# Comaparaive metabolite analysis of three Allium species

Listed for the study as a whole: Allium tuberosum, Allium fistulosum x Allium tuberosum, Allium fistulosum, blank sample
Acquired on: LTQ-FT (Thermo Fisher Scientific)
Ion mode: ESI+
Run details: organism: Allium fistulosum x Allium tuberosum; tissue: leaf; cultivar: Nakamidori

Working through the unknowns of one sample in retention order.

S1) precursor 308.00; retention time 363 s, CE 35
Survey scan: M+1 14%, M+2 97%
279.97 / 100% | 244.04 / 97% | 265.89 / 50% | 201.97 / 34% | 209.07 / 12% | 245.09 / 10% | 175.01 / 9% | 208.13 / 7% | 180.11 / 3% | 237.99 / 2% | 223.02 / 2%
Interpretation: Likely inorganic or metal-containing ion. A better scan would help confirm this.

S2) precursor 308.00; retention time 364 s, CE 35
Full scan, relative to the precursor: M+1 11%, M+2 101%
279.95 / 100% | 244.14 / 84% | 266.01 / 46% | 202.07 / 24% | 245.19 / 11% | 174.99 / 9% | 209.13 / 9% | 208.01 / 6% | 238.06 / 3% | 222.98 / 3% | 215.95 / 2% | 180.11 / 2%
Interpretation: Likely inorganic or metal-containing ion. A better scan would help confirm this.

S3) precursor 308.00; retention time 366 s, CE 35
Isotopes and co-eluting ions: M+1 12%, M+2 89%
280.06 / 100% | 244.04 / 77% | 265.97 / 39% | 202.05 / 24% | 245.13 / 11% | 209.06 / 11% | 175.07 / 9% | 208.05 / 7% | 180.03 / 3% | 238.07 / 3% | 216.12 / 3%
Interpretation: Likely inorganic or metal-containing ion. A better scan would help confirm this.
